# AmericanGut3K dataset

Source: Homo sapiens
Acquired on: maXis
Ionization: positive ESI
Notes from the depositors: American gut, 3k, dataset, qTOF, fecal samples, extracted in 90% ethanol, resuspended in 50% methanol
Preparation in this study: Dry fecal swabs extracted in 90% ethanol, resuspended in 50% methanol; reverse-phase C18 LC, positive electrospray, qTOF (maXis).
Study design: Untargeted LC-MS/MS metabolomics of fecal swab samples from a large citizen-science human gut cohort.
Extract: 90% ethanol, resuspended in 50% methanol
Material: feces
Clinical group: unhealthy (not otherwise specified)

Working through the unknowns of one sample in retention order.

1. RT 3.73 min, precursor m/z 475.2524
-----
475.2516:100 <C21H40NaO10+ precursor>
89.0598:46 <C4H9O2+>
133.0851:45
177.1126:35 <C8H17O4+>
124.0809:17
166.0904:14
221.1396:14
155.0985:12
87.0442:10 <C4H7O2+>
102.0661:9
80.0544:9
199.1265:8
146.0944:7
144.0757:7
243.1513:6
188.1055:6
210.1160:6
168.1079:5
164.1034:4
175.0863:4
81.0583:3
222.1424:3
265.1633:2 <C12H25O6+>
143.0659:2
254.1397:2
142.0919:2
371.2322:2
131.0731:2
336.1510:2
107.0712:2
219.1075:2
239.1471:2 <C10H23O6+>
473.2552:2
276.1543:2
-----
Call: Likely formula C21H40O10 ([M+Na]+, ion C21H40NaO10+). This ion alone may not settle the call. Estimated probability 0.70.

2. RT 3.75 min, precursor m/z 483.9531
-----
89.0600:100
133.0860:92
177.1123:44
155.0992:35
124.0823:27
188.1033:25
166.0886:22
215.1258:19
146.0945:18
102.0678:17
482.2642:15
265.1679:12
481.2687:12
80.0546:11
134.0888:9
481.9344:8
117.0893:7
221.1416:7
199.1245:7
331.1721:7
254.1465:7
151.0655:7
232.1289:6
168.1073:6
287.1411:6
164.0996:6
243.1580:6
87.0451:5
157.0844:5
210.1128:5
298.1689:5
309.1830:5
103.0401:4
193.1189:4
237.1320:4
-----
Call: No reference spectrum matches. No confident formula. Small ions: 89.0600 C4H9O2+. Possible markers: 89.0600 (polyethylene glycol unit).

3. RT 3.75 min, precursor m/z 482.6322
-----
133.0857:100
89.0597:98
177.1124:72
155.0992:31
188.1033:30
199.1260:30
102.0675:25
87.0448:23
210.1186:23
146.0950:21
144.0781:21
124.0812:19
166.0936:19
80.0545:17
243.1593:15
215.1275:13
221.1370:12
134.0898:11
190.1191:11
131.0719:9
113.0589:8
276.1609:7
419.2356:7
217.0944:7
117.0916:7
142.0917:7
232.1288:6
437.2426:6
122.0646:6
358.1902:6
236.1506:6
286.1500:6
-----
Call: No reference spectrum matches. No confident formula. Small ions: 117.0916 C6H13O2+, 89.0597 C4H9O2+, 87.0448 C4H7O2+. Possible markers: 89.0597 (polyethylene glycol unit).

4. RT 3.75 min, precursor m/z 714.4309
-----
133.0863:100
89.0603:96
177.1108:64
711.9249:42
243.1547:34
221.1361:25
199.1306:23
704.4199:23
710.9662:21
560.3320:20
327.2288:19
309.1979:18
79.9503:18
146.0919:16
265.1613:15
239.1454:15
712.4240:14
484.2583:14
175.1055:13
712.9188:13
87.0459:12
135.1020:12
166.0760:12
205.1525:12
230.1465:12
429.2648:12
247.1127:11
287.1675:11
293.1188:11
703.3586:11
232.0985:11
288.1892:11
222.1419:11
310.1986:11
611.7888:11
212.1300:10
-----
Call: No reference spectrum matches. No confident formula. Small ions: 135.1020 C6H15O3+, 89.0603 C4H9O2+. Possible markers: 89.0603 (polyethylene glycol unit).

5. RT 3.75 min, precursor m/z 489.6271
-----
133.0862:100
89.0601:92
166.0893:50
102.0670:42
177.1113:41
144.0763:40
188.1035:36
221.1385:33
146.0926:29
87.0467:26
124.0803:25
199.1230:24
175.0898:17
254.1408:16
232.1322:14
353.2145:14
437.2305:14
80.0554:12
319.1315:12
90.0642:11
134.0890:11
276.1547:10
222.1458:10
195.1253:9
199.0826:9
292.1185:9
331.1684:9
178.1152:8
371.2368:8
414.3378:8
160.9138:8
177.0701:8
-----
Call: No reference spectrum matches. No confident formula. Small ions: 89.0601 C4H9O2+. Possible markers: 89.0601 (polyethylene glycol unit).

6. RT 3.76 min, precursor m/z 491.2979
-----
133.0856:100
89.0598:97
177.1124:56
124.0811:30
489.2301:28
155.0982:28
102.0670:23
166.0905:23
221.1388:18
146.0950:18
199.1274:17
188.1028:16
80.0558:16
168.1074:13
87.0440:12 <C4H7O2+>
144.0786:11
210.1163:9
243.1524:7
414.3373:6
131.0679:5
491.2922:5
111.0741:5
185.1141:4
134.0907:4
164.1063:4
175.0927:4
219.1154:4
107.0696:4
319.1378:3
353.2107:3
265.1466:3
309.1839:3
190.1232:3
347.1689:3
195.0940:3
327.2076:3
-----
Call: Tentative composition C28H43O7+. A better scan would help confirm this. Estimated probability 0.68.

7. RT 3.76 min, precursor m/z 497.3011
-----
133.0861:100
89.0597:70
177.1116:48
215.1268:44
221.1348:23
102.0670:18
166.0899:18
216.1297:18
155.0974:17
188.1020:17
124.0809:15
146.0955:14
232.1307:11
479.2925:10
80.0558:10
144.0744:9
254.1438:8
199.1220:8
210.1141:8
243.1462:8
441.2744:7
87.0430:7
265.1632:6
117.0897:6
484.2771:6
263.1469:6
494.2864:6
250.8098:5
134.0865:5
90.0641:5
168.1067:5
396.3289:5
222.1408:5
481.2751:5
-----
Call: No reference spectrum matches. No confident formula. Small ions: 146.0955 C10H12N+, 89.0597 C4H9O2+, 87.0430 C4H7O2+. Possible markers: 89.0597 (polyethylene glycol unit).

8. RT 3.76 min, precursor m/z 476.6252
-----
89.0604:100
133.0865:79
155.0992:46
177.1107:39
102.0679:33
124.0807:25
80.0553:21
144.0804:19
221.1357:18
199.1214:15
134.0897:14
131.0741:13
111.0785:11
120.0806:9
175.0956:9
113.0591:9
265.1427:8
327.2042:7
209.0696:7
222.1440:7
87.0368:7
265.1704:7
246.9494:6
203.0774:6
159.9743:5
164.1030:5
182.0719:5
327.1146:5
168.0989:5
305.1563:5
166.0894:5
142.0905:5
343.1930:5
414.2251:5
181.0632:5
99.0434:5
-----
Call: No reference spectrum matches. No confident formula. Small ions: 144.0804 C10H10N+, 120.0806 C8H10N+, 89.0604 C4H9O2+. Possible markers: 89.0604 (polyethylene glycol unit).
